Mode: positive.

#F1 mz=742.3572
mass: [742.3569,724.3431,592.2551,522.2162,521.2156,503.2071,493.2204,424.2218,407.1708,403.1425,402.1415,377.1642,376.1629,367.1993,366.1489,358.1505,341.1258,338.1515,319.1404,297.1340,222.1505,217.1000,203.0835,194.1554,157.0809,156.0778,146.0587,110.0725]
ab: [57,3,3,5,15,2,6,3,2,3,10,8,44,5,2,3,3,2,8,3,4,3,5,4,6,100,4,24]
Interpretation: Formula candidates: C38H52N3O12+, score 0.24. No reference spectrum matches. Retention 5.4 min.

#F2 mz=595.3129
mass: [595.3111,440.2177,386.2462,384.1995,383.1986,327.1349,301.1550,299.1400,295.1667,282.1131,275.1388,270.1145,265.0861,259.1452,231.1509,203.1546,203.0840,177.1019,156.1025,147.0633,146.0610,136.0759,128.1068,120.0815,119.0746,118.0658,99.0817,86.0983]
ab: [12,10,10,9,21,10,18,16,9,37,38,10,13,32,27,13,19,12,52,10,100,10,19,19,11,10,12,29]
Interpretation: Best ion formula, uncertain: C32H43N4O7+. Estimated probability 0.59. Retention 5.5 min.
Peaks: 99.0817 C6H11O+; 118.0658 C8H8N+; 120.0815 C8H10N+; 128.1068 C7H14NO+; 136.0759 C8H10NO+; 146.0610 C9H8NO+; 156.1025 C8H14NO2+; 203.1546 C13H19N2+; 231.1509 C14H19N2O+; 259.1452 C15H19N2O2+; 265.0861 C17H13O3+; 270.1145 C16H16NO3+; 275.1388 C15H19N2O3+; 282.1131 C17H16NO3+; 295.1667 C15H23N2O4+; 299.1400 C17H19N2O3+; 301.1550 C17H21N2O3+; 327.1349 C18H19N2O4+; 383.1986 C22H27N2O4+; 386.2462 C22H32N3O3+; 440.2177 C24H30N3O5+; 595.3111 precursor

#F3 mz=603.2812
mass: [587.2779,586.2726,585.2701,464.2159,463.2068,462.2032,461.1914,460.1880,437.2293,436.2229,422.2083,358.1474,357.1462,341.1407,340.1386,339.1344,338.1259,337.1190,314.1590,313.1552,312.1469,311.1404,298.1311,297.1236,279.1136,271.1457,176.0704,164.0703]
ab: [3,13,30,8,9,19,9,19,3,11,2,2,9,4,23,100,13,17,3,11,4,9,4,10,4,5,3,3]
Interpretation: Best ion formula, uncertain: C33H39N4O7+. Estimated probability 0.58. Retention 5.3 min.
Possible structures for C33H38N4O7 [M+H]+ (probability): C=CC1=C(C)C(CC2=NC(=C3c4[nH]c(CC5NC(=O)C(C)=C5CC)c(C)c4C(=O)C3C(=O)O)C(CCC(=O)O)C2C)NC1=O (0.31); something else (0.69)
Peaks: 271.1457 C16H19N2O2+; 297.1236 C17H17N2O3+; 311.1404 C18H19N2O3+; 313.1552 C18H21N2O3+; 337.1190 C19H17N2O4+; 338.1259 C16H20NO7+; 339.1344 C19H19N2O4+; 357.1462 C19H21N2O5+; 460.1880 C26H26N3O5+; 462.2032 C26H28N3O5+; 585.2701 C33H37N4O6+

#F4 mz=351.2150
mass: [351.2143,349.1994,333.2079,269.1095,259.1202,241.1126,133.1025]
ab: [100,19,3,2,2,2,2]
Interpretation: Best ion formula, uncertain: C18H32NaO5+. Retention 5.0 min.

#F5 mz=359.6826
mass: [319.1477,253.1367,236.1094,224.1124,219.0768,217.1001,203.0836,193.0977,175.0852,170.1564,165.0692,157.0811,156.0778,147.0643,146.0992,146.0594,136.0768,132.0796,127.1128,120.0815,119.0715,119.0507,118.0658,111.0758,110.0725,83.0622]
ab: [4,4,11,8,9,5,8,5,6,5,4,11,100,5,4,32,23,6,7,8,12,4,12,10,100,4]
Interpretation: Small ions: 136.0768 C8H10NO+, 127.1128 C8H15O+, 120.0815 C8H10N+, 119.0715 C5H11O3+, 118.0658 C8H8N+. Commonly read as 136.0768 (tyrosine immonium), though other structures fit. No formula scored well. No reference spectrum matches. Retention 5.3 min.

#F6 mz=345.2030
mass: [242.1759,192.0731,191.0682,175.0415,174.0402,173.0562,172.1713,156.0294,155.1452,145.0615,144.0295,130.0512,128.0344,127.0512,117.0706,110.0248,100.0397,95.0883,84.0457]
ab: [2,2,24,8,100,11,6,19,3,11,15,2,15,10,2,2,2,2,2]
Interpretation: Ion C16H29N2O6+, likely [M+H]+ of C16H28N2O6; structure open. Estimated probability 0.84. Retention 5.3 min.
Peaks: 127.0512 C5H7N2O2+; 128.0344 C5H6NO3+; 144.0295 C5H6NO4+; 145.0615 C5H9N2O3+; 156.0294 C6H6NO4+; 172.1713 C10H22NO+; 173.0562 C6H9N2O4+; 174.0402 C6H8NO5+; 191.0682 C6H11N2O5+

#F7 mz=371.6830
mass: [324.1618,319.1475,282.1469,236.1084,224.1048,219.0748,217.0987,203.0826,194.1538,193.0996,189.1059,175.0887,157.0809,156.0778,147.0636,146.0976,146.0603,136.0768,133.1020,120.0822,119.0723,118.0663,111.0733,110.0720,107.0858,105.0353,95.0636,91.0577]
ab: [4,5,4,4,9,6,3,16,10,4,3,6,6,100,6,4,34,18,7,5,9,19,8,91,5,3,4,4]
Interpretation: Small ions: 136.0768 C8H10NO+, 133.1020 C10H13+, 120.0822 C8H10N+, 118.0663 C8H8N+. Commonly read as 136.0768 (tyrosine immonium), though other structures fit. No formula scored well. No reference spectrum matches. Retention 5.4 min.

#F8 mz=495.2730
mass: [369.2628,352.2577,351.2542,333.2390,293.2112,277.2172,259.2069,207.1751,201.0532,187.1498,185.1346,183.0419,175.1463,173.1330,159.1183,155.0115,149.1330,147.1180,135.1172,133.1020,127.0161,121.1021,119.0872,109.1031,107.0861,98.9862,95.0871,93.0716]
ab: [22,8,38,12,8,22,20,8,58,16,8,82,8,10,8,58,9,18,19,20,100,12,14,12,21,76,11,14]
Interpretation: Likely the lipid LPG 17:2 (C23H43O9P, [M+H]+). Estimated probability 0.75. Retention 5.4 min.
Peaks: 107.0861 C8H11+; 121.1021 C9H13+; 127.0161 C2H8O4P+; 133.1020 C10H13+; 135.1172 C10H15+; 147.1180 C11H15+; 149.1330 C11H17+; 155.0115 C3H8O5P+; 159.1183 C12H15+; 173.1330 C13H17+; 183.0419 C5H12O5P+; 187.1498 C14H19+; 201.0532 C5H14O6P+; 207.1751 C14H23O+; 259.2069 C18H27O+; 277.2172 C18H29O2+; 293.2112 C18H29O3+; 351.2542 C21H35O4+

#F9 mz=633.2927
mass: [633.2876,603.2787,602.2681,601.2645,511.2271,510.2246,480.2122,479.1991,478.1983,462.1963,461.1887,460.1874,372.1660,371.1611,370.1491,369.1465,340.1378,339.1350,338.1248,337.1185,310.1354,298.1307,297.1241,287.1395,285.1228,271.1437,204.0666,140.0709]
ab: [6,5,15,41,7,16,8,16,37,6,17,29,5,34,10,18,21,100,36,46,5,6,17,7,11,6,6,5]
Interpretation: [M+H]+ of C34H40N4O8; best candidate, uncertain: C=CC1=C(C)C(Cc2[nH]c(C3c4[nH]c(CC5NC(=O)C(C)=C5CCO)c(C)c4C(=O)C3C(=O)OC)c(CCC(=O)O)c2C)NC1=O. Class: Tetrapyrroles and derivatives. Estimated probability 0.65. Retention 4.8 min.
Possible structures for C34H40N4O8 [M+H]+ (probability): C=CC1=C(C)C(Cc2[nH]c(C3c4[nH]c(CC5NC(=O)C(C)=C5CCO)c(C)c4C(=O)C3C(=O)OC)c(CCC(=O)O)c2C)NC1=O (0.65); something else (0.35)
Peaks: 140.0709 C7H10NO2+; 204.0666 C11H10NO3+; 271.1437 C16H19N2O2+; 285.1228 C13H19NO6+•; 287.1395 C16H19N2O3+; 297.1241 C17H17N2O3+; 298.1307 C14H20NO6+; 310.1354 C21H16N3+; 337.1185 C19H17N2O4+; 338.1248 C16H20NO7+; 339.1350 C19H19N2O4+; 369.1465 C20H21N2O5+; 371.1611 C20H23N2O5+; 460.1874 C26H26N3O5+; 478.1983 C26H28N3O6+; 480.2122 C26H30N3O6+; 510.2246 C27H32N3O7+; 633.2876 precursor

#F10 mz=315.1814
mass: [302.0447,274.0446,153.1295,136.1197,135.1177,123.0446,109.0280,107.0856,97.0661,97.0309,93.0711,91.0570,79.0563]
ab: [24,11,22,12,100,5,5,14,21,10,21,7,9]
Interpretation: Best ion formula, uncertain: C16H27O6+. Estimated probability 0.79. Retention 4.7 min.
Possible structures for C16H28O7 [M+H-H2O]+ (probability): CC(C)C1(OC2OC(CO)C(O)C(O)C2O)CC=C(CO)CC1 (0.30); something else (0.70)
Peaks: 93.0711 C7H9+; 97.0661 C6H9O+; 107.0856 C8H11+; 109.0280 C6H5O2+; 123.0446 C7H7O2+; 135.1177 C10H15+

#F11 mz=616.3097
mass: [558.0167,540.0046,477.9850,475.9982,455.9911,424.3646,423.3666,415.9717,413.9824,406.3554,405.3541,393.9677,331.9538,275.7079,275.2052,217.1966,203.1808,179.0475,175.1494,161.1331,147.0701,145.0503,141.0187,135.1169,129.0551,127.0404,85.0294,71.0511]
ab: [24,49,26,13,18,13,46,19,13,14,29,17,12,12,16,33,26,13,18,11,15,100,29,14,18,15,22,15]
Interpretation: Small ions: 161.1331 C12H17+, 135.1169 C10H15+, 127.0404 C6H7O3+, 85.0294 C4H5O2+. No formula scored well. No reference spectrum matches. Retention 5.3 min.

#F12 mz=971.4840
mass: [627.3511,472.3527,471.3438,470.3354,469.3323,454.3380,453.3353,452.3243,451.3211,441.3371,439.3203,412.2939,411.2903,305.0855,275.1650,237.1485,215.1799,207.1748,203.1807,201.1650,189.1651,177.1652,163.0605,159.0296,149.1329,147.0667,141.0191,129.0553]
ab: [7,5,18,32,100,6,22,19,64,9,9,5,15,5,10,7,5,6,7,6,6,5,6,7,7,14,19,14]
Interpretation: [M+H]+ of C48H74O20; a weak lead is CC1OC(OC2C(OC3C(OC4CCC5(C)C(CCC6(C)C5CC=C5C7CC(C)(C(=O)O)CC(=O)C7(C)CCC56C)C4(C)CO)OC(C(=O)O)C(O)C3O)OC(CO)C(O)C2O)C(O)C(O)C1O or something close to it. Class: Prenol lipids. Estimated probability 0.51. Retention 5.5 min.
Peaks: 129.0553 C6H9O3+; 141.0191 C6H5O4+; 147.0667 C6H11O4+; 149.1329 C11H17+; 159.0296 C6H7O5+; 163.0605 C6H11O5+; 177.1652 C13H21+; 189.1651 C14H21+; 201.1650 C15H21+; 203.1807 C15H23+; 207.1748 C14H23O+; 215.1799 C16H23+; 237.1485 C14H21O3+; 275.1650 C17H23O3+; 411.2903 C27H39O3+; 439.3203 C29H43O3+; 441.3371 C29H45O3+; 451.3211 C30H43O3+; 469.3323 C30H45O4+

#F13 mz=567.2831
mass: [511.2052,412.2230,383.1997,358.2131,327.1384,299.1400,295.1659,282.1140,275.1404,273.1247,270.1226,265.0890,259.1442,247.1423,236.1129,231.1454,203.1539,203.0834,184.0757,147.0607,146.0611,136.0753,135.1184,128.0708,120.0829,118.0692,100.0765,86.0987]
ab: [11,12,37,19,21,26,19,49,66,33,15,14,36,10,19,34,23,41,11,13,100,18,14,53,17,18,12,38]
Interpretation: Small ions: 135.1184 C10H15+, 100.0765 C5H10NO+. No formula scored well. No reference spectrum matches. Retention 4.8 min.

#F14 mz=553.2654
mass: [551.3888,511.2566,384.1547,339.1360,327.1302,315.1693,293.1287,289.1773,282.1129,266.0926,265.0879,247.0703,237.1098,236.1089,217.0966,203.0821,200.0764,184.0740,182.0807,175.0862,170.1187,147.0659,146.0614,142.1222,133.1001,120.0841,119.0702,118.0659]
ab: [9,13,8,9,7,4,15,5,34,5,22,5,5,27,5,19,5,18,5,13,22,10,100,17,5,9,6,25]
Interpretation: Mass differences fit C2H2O to 511.2566. Small ions: 170.1187 C9H16NO2+, 118.0659 C8H8N+. No formula scored well. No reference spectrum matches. Retention 5.2 min.

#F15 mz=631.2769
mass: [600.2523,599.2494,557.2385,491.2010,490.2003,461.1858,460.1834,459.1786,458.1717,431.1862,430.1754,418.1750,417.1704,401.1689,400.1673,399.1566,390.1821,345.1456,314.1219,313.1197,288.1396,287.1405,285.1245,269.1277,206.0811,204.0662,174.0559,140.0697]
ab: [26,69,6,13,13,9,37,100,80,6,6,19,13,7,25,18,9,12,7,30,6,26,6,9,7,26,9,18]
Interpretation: [M+H]+ of C34H38N4O8; best candidate, uncertain: C=CC1=C(C)C(=Cc2[nH]c(C3c4[nH]c(CC5NC(=O)C(C)=C5CCO)c(C)c4C(=O)C3C(=O)OC)c(CCC(=O)O)c2C)NC1=O. Estimated probability 0.66. Retention 5.2 min.
Possible structures for C34H38N4O8 [M+H]+ (probability): C=CC1=C(C)C(=Cc2[nH]c(C3c4[nH]c(CC5NC(=O)C(C)=C5CCO)c(C)c4C(=O)C3C(=O)OC)c(CCC(=O)O)c2C)NC1=O (0.66); C=CC1=C(C)C(c2[nH]c(C3c4[nH]c(Cc5[nH]c(C=O)c(C)c5CCO)c(C)c4C(=O)C3C(=O)OC)c(CCC(=O)O)c2C)NC1=O (0.04); something else (0.30)
Peaks: 140.0697 C5H8N4O+•; 174.0559 C10H8NO2+; 204.0662 C11H10NO3+; 285.1245 C16H17N2O3+; 287.1405 C16H19N2O3+; 288.1396 C20H18NO+; 313.1197 C17H17N2O4+; 345.1456 C18H21N2O5+; 390.1821 C23H24N3O3+; 399.1566 C21H23N2O6+; 400.1673 C24H22N3O3+; 417.1704 C26H25O5+; 431.1862 C27H27O5+; 458.1717 C26H24N3O5+; 459.1786 C23H27N2O8+; 490.2003 C27H28N3O6+; 491.2010 C31H27N2O4+; 599.2494 C33H35N4O7+

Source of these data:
Source given for the study: food metagenome
Mass spectrometer: maXis
Material: Mung_beans_NS_as_to_fat_added_in_cooking
Food category: food_source_plant
Method: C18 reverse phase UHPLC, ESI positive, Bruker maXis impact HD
Extract: ethanol-water (19:1)
Setting: solid material, frozen
Project: GFOP - Food - Beverage - Data set 1
Accession: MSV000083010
